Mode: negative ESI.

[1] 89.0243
**intense** 59.013 [C2H3O2- (loss of CH2O)], 60.993 [CHO3- (loss of C2H4)], 89.024 [precursor]
**faint** 71.014 [C3H3O2- (loss of H2O)], 71.016
-> C3H5O3-; most likely C3H6O3 as [M-H]-. No structure assigned. Retention time: 1882 s.
Structure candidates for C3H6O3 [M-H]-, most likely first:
- 3-hydroxypropionic acid, O=C(O)CCO, p=0.49
- Dihydroxyacetone, O=C(CO)CO, p=0.14
- oxetane-2,2-diol, OC1(O)CCO1, p=0.03
- not listed, p=0.34

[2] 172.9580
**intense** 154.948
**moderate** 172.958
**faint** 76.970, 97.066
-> Likely inorganic or metal-containing ion. This scan alone may not settle the call. Retention time: 1892 s.

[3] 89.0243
**intense** 59.013 [C2H3O2- (loss of CH2O)], 89.024 [precursor]
**moderate** 60.993 [CHO3- (loss of C2H4)]
**faint** 71.986
-> Best ion formula, uncertain: C3H5O3-. Retention time: 1905 s.
Structure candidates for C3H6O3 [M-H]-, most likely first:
- Methoxyacetic acid, COCC(=O)O, p=0.04
- oxetane-2,2-diol, OC1(O)CCO1, p=0.04
- 2-methyloxirane-2,3-diol, CC1(O)OC1O, p=0.03
- not listed, p=0.89

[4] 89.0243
**intense** 59.013 [C2H3O2- (loss of CH2O)], 60.993 [CHO3- (loss of C2H4)], 89.024 [precursor]
**faint** 50.934, 56.890, 71.014, 80.933
-> C3H5O3-; most likely C3H6O3 as [M-H]-. No structure assigned. Retention time: 1897 s.
Structure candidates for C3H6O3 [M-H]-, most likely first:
- 3-hydroxypropionic acid, O=C(O)CCO, p=0.49
- Dihydroxyacetone, O=C(CO)CO, p=0.14
- oxetane-2,2-diol, OC1(O)CCO1, p=0.03
- not listed, p=0.34

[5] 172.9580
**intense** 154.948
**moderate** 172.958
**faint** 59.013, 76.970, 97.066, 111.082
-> Likely inorganic or metal-containing ion. Retention time: 1907 s.

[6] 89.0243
**intense** 59.013 [C2H3O2- (loss of CH2O)], 89.024 [precursor]
**moderate** 60.993 [CHO3- (loss of C2H4)]
**faint** 51.010, 83.995, 87.008
-> C3H5O3-; most likely C3H6O3 as [M-H]-. No structure assigned. Retention time: 1875 s.
Structure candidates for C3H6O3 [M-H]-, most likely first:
- 3-hydroxypropionic acid, O=C(O)CCO, p=0.49
- Dihydroxyacetone, O=C(CO)CO, p=0.14
- oxetane-2,2-diol, OC1(O)CCO1, p=0.03
- not listed, p=0.34

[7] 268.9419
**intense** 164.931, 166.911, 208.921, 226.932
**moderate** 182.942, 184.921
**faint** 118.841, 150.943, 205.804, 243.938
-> Likely inorganic or metal-containing ion. Retention time: 1872 s.

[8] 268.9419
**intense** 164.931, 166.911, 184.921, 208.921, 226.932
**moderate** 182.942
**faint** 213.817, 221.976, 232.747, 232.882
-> Likely inorganic or metal-containing ion. Retention time: 1842 s.

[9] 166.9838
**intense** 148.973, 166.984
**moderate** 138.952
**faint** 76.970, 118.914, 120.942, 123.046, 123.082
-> Probably not a sample metabolite as such: iron adduct ion, FeC3H11O2S-. Retention time: 1855 s.

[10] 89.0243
**intense** 59.013 [C2H3O2- (loss of CH2O)], 89.024 [precursor]
**moderate** 60.993 [CHO3- (loss of C2H4)]
**faint** 71.013 [C3H3O2- (loss of H2O)], 86.087
-> C3H5O3-; most likely C3H6O3 as [M-H]-. No structure assigned. Retention time: 1829 s.
Structure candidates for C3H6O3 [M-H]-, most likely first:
- 3-hydroxypropionic acid, O=C(O)CCO, p=0.49
- Dihydroxyacetone, O=C(CO)CO, p=0.14
- oxetane-2,2-diol, OC1(O)CCO1, p=0.03
- not listed, p=0.34

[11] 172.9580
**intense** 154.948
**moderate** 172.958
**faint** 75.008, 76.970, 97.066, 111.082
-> Likely inorganic or metal-containing ion. Retention time: 1855 s.

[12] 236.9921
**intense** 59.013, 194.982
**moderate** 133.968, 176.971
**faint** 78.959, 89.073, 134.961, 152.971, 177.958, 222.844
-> Likely inorganic or metal-containing ion. Retention time: 1837 s.

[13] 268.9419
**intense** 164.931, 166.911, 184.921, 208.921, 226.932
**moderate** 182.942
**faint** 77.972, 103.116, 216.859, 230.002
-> Likely inorganic or metal-containing ion. Retention time: 1880 s.

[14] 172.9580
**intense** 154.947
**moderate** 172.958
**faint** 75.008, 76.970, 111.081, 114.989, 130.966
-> Likely inorganic or metal-containing ion. Retention time: 1847 s.

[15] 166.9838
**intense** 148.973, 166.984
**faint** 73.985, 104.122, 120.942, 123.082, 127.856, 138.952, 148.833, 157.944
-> Probably not a sample metabolite as such: iron adduct ion, FeC3H11O2S-. Retention time: 1840 s.

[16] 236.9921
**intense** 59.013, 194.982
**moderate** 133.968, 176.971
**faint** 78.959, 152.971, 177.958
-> Likely inorganic or metal-containing ion. Retention time: 1830 s.

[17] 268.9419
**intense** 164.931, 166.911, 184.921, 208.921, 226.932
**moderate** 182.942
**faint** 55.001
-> Likely inorganic or metal-containing ion. Retention time: 1865 s.

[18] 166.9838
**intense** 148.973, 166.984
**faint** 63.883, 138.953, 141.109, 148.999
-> Probably not a sample metabolite as such: iron adduct ion, FeC3H11O2S-. This scan alone may not settle the call. Retention time: 1885 s.

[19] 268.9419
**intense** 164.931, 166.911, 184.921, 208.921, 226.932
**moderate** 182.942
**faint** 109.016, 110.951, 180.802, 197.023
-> Likely inorganic or metal-containing ion. Retention time: 1902 s.

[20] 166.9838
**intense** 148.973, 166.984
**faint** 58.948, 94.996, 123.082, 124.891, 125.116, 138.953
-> Likely inorganic or metal-containing ion. This scan alone may not settle the call. Retention time: 1878 s.

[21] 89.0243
**intense** 59.013 [C2H3O2- (loss of CH2O)], 60.993 [CHO3- (loss of C2H4)], 89.024 [precursor]
**faint** 76.957
-> C3H5O3-; most likely C3H6O3 as [M-H]-. No structure assigned. This scan alone may not settle the call. Retention time: 1852 s.
Structure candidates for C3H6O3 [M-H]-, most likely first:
- 3-hydroxypropionic acid, O=C(O)CCO, p=0.25
- 2-(hydroxymethyl)oxiran-2-ol, OCC1(O)CO1, p=0.08
- Methoxyacetic acid, COCC(=O)O, p=0.08
- not listed, p=0.59

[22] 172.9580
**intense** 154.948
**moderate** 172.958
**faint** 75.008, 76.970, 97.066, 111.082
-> Likely inorganic or metal-containing ion. Retention time: 1840 s.

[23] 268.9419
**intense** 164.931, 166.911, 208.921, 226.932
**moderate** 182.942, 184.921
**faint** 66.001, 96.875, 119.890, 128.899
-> Likely inorganic or metal-containing ion. Retention time: 1895 s.

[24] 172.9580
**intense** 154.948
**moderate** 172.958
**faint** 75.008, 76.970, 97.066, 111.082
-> Likely inorganic or metal-containing ion. Retention time: 1870 s.

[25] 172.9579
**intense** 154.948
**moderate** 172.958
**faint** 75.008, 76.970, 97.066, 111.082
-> Likely inorganic or metal-containing ion. Retention time: 1885 s.

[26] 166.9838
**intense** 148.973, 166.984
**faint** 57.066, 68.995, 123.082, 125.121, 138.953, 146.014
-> Probably not a sample metabolite as such: iron adduct ion, FeC3H11O2S-. This scan alone may not settle the call. Retention time: 1863 s.

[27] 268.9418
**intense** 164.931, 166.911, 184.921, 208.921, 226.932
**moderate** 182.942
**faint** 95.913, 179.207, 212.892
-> Likely inorganic or metal-containing ion. Retention time: 1827 s.

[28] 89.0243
**intense** 59.013 [C2H3O2- (loss of CH2O)], 89.024 [precursor]
**moderate** 60.993 [CHO3- (loss of C2H4)]
**faint** 60.073, 71.013 [C3H3O2- (loss of H2O)], 74.032, 74.096
-> C3H5O3-; most likely C3H6O3 as [M-H]-. No structure assigned. Retention time: 1890 s.
Structure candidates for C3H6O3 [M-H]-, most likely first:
- 3-hydroxypropionic acid, O=C(O)CCO, p=0.49
- Dihydroxyacetone, O=C(CO)CO, p=0.14
- oxetane-2,2-diol, OC1(O)CCO1, p=0.03
- not listed, p=0.34

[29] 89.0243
**intense** 59.013 [C2H3O2- (loss of CH2O)], 89.024 [precursor]
**moderate** 60.993 [CHO3- (loss of C2H4)]
**faint** 68.955, 82.989
-> C3H5O3-; most likely C3H6O3 as [M-H]-. No structure assigned. This scan alone may not settle the call. Retention time: 1859 s.
Structure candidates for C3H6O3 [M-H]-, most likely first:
- oxetane-2,2-diol, OC1(O)CCO1, p=0.21
- Methoxyacetic acid, COCC(=O)O, p=0.08
- 2-methyloxirane-2,3-diol, CC1(O)OC1O, p=0.08
- not listed, p=0.63

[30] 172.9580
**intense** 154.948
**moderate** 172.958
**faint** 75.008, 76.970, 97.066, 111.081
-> Likely inorganic or metal-containing ion. Retention time: 1900 s.

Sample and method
Organism or sample type: Mus musculus
Instrument: Thermo Exactive Plus Orbitrap
Study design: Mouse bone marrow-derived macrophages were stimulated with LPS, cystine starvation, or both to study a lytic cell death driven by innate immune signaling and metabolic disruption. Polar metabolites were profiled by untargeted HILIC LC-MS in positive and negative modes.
Sample metadata: genotype: wild type; treatment: medium control (no LPS, complete medium); material: bone marrow-derived macrophages; time: 9 h; method: HILIC, negative mode
Study: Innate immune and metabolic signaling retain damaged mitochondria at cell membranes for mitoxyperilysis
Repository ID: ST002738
